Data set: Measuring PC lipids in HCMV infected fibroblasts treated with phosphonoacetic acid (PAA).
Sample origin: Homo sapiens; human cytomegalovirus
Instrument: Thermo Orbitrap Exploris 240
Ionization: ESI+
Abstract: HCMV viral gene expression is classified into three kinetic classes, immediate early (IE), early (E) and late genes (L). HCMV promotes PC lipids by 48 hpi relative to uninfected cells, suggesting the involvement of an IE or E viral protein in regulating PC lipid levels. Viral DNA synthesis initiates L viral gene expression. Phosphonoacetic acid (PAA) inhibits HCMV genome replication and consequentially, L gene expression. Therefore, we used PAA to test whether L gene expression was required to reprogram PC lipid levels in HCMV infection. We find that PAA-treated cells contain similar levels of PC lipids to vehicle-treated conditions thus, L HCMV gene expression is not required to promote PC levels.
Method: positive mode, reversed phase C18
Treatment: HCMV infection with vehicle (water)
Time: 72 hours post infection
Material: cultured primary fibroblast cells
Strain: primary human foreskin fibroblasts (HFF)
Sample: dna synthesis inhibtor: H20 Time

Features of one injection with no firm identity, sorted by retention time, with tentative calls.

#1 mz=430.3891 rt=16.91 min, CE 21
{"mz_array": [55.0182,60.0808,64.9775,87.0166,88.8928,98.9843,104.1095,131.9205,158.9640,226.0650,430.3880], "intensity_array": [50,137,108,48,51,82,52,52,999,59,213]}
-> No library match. No formula scored well. The spectrum may be mixed.

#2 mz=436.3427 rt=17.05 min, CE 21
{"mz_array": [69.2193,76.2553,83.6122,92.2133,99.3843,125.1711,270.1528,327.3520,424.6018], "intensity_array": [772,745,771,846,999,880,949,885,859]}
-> Best ion formula, uncertain: C26H46NO4+. This ion alone may not settle the call. Some main peaks are unassigned, so the spectrum may be mixed. The spectrum may be mixed.

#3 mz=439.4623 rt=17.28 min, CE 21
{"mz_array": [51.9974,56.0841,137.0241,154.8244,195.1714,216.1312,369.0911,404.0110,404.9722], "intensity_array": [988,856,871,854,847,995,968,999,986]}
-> Best ion formula, uncertain: C28H59N2O+. A better scan would help confirm this. Some main peaks are unassigned, so the spectrum may be mixed.

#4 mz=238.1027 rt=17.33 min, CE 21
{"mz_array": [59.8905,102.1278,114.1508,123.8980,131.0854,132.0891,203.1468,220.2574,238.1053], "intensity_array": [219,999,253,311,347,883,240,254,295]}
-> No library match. No formula scored well.

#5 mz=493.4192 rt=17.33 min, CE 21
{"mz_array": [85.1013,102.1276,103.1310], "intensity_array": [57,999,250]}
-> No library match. No formula scored well.

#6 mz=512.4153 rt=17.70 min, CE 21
{"mz_array": [57.9650,65.9781,82.0378,89.0598,133.0859,168.1291,209.9606,327.2019,512.4141], "intensity_array": [344,326,359,617,402,338,294,756,999], "assignment": ["","","","C4H9O2+","C6H13O3+","","","C14H31O8+","C26H58NO8+ precursor"]}
-> Ion C26H58NO8+, likely [M+NH4]+ of C26H54O8; structure open. Confidence 0.74.
Chance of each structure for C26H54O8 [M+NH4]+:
- Dodecylheptaglycol, CCCCCCCCCCCCOCCOCCOCCOCCOCCOCCOCCO: 42%
- other: 58%

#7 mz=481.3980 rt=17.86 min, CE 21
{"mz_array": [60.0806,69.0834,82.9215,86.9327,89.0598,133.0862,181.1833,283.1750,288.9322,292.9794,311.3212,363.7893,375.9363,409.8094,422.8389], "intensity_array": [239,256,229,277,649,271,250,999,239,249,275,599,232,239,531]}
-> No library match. No formula scored well.

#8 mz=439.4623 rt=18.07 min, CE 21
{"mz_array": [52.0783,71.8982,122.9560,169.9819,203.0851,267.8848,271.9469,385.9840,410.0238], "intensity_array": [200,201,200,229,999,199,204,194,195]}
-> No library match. Formula candidates: C28H59N2O+ 0.11.

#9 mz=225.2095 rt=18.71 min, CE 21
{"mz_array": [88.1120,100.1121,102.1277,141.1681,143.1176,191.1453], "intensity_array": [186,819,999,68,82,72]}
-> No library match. No formula scored well. The spectrum may be mixed.

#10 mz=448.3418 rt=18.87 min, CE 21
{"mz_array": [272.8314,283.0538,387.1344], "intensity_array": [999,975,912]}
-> Best ion formula, uncertain: C27H46NO4+. Some main peaks are unassigned, so the spectrum may be mixed.

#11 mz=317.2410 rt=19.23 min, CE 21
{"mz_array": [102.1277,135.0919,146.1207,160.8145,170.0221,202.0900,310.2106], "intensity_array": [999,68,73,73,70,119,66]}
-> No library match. No formula scored well.

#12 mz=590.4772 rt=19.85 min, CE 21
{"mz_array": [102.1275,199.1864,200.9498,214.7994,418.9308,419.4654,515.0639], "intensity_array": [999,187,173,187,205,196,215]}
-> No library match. Formula candidates: C36H64NO5+ 0.08. The spectrum may be mixed.

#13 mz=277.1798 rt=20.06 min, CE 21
{"mz_array": [57.9552,219.2269,221.1164,235.1694,277.1793], "intensity_array": [56,67,95,242,999], "assignment": ["","","C13H17O3+","C15H23O2+","C17H25O3+ precursor"]}
-> Ion C17H25O3+, likely [M+H]+ of C17H24O3; structure open. Confidence 0.72.

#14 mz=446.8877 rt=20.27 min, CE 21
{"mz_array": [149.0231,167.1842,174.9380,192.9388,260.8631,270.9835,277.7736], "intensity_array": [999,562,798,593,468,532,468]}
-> Reads as inorganic or metal-containing ion. Confidence 0.65.

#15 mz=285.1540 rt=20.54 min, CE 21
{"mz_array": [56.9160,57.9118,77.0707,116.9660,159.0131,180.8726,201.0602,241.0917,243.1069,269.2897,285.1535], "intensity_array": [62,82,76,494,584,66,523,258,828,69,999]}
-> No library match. No formula scored well. Precursor loses C3H6 to 243.1069. The spectrum may be mixed.

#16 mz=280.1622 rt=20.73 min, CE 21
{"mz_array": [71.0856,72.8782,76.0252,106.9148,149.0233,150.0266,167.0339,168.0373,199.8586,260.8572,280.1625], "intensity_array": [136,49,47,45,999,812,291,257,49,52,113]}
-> Tentatively MEHP, CCCCC(CC)COC(=O)c1ccccc1C(=O)O (C16H22O4, [M+H]+). What was isolated is the M+1 isotope of that ion. Confidence 0.61.

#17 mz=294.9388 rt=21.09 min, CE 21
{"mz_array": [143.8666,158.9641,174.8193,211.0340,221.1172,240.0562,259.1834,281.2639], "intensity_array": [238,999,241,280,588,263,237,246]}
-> Probably not a sample metabolite as such: salt cluster ion, C4O4F6Na3+. A better scan would help confirm this. Confidence 0.93.

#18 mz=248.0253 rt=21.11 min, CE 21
{"mz_array": [59.0709,128.0031,129.0656,131.9670,174.9727,248.0253], "intensity_array": [44,49,46,54,191,999], "assignment": ["","","C5H9N2O2+","C4H3ClNS+","C5H4ClN2OS+","C8H11ClN3O2S+ precursor"]}
-> Ion C8H11ClN3O2S+, likely [M+H]+ of C8H10ClN3O2S; structure open. Confidence 0.73.

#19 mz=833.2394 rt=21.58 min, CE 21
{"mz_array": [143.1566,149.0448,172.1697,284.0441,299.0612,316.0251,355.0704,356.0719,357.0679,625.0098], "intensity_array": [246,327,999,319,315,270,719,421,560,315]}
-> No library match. No formula scored well.
